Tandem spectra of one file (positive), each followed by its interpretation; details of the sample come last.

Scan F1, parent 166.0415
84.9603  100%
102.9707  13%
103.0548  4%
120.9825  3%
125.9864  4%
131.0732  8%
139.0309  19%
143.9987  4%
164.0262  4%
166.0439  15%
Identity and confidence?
Ion formula C9H9ClN+; adduct and structure open. Possibly formed in the source. Much of the strong signal is not assigned to this ion. CE 35.

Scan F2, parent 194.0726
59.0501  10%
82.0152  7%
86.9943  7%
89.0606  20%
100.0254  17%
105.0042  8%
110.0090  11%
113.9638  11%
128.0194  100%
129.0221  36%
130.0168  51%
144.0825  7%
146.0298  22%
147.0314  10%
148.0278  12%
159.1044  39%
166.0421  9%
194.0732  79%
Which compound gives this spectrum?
Best ion formula, uncertain: C11H13ClN+. Another ion of the same compound would help confirm this. Much of the strong signal is not assigned to this ion. CE 35.

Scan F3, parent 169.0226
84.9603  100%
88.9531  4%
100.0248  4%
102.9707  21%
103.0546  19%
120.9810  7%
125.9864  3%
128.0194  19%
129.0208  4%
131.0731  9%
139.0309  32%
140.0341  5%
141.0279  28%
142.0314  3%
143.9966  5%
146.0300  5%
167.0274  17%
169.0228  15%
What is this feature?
Neutral losses: CO to 141.0279. No formula scored well. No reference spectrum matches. CE 35.

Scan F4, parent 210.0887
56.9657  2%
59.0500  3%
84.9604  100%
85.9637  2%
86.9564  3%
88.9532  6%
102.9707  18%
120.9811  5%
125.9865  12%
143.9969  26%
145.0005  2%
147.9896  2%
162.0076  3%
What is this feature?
Likely calcium adduct ion: CaC5H18N2O4+. (p = 0.58). CE 35.

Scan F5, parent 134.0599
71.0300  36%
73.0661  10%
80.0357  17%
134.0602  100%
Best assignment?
Best ion formula, uncertain: C8H8NO+. CE 35.

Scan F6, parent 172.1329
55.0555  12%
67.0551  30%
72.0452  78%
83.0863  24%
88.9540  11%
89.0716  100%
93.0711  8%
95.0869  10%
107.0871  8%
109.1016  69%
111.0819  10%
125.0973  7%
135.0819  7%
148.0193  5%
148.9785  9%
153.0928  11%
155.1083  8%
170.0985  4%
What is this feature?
Best ion formula, uncertain: C9H18NO2+. The call may need more than this one scan. (p = 0.69). CE 35.
Fragment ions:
  67.0551: C5H7+
  72.0452: C3H6NO+
  83.0863: C6H11+ (C3H7NO2 lost)
  109.1016: C8H13+ (CH5NO2 lost)

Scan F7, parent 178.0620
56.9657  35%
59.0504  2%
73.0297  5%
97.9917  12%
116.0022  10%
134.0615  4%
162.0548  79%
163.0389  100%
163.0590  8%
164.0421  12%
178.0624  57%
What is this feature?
Likely calcium adduct ion: CaC4H14N2O3+. (p = 0.64). CE 35.

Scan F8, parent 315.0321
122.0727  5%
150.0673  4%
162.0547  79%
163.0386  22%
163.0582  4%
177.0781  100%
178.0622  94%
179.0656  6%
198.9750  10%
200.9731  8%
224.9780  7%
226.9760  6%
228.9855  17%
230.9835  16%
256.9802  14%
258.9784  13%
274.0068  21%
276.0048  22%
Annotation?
Likely calcium adduct ion: CaC10H15N2O5S+. (p = 0.57). CE 35.

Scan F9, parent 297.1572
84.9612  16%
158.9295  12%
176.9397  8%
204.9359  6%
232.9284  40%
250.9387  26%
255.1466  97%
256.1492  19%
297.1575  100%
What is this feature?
Ion formula C16H22N2NaO2+; adduct and structure open. Another ion of the same compound would help confirm this. CE 35.

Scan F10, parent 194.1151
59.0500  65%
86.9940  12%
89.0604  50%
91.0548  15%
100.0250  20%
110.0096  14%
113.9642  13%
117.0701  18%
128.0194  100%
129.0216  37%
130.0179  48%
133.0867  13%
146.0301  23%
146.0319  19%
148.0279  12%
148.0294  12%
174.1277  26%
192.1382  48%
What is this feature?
No formula scored well. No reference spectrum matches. CE 35.

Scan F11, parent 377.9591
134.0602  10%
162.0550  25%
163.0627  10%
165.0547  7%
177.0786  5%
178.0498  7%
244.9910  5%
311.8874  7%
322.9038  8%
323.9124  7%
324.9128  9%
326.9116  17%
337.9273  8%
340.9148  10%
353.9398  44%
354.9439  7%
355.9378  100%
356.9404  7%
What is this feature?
Likely inorganic or metal-containing ion. (p = 0.80). CE 35.

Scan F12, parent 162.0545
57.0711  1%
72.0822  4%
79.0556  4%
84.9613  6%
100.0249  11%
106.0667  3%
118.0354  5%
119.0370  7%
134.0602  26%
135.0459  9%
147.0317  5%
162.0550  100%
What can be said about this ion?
Best ion formula, uncertain: C9H8NO2+. CE 35.

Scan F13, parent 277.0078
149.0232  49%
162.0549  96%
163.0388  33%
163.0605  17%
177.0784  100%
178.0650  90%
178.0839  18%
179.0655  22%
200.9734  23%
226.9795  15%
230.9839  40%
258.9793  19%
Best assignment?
Likely calcium adduct ion: CaC11H11NO3S+. (p = 0.52). CE 35.

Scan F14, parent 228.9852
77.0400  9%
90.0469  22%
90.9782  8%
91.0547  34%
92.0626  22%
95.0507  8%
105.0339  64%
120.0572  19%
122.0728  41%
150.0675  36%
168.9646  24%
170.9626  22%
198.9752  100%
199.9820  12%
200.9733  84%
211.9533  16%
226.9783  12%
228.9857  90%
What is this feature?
Neutral losses: CH2O to 198.9752, C2H4O2 to 168.9646. No formula scored well. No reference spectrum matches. CE 35.

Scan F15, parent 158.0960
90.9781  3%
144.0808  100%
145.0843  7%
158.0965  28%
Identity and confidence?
Best ion formula, uncertain: C11H12N+. (p = 0.66). CE 35.
Fragment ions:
  144.0808: C10H10N+ (CH2 lost)
  158.0965: precursor

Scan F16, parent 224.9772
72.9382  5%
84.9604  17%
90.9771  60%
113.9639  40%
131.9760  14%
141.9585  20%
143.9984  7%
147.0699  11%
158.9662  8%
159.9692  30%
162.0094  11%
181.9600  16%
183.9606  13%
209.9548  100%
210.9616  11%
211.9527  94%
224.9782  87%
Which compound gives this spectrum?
Likely inorganic or metal-containing ion. (p = 0.80). CE 35.

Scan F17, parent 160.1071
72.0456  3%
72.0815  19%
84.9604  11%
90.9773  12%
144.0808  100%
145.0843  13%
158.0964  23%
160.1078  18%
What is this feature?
No formula scored well. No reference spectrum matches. CE 35.

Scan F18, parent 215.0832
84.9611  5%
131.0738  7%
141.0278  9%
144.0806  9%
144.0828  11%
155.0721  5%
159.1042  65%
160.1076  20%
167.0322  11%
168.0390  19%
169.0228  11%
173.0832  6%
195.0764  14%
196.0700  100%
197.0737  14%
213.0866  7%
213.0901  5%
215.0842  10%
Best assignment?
Neutral losses: HF to 195.0764. Fragments with one fitting formula: 144.0806 C10H10N+. No formula scored well. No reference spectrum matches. CE 35.

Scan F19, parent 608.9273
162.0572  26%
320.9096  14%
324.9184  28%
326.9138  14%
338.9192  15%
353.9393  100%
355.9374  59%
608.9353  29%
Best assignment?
Likely inorganic or metal-containing ion. (p = 0.80). CE 35.

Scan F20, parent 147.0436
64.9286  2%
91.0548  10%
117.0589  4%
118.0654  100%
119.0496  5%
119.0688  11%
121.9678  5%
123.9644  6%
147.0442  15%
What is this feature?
Best ion formula, uncertain: C9H7O2+. Much of the strong signal is not assigned to this ion. CE 35.

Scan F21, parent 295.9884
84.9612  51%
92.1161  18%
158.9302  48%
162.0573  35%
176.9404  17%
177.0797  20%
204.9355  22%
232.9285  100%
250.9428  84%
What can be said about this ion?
Likely inorganic or metal-containing ion. (p = 0.65). CE 35.

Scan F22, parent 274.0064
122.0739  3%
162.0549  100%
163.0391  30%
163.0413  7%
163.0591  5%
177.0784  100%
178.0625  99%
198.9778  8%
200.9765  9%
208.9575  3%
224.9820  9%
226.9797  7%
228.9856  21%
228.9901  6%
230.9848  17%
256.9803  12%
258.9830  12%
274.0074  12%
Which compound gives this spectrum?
Neutral losses: NH3 to 256.9803, CH3NO to 228.9856. Candidate ion formulas, none certain: C10H13BrNO3+ (53% of fragment height). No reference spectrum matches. CE 35.

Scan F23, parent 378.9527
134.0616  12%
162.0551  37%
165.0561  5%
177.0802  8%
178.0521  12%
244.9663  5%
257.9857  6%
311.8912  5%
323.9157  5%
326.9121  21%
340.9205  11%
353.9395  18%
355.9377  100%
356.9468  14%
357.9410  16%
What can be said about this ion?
Likely inorganic or metal-containing ion. (p = 0.80). CE 35.

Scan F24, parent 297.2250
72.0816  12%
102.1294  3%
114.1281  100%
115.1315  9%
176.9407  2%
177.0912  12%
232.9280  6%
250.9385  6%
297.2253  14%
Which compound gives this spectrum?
C17H30NO3+; most likely C17H29NO3 as [M+H]+. No structure assigned. Likely class: Benzene and substituted derivatives. What was isolated is the M+1 isotope of that ion. (p = 0.88). CE 35.

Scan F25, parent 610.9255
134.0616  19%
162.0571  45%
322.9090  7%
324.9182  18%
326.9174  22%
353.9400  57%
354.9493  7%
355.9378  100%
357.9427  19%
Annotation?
Likely inorganic or metal-containing ion. (p = 0.80). CE 35.
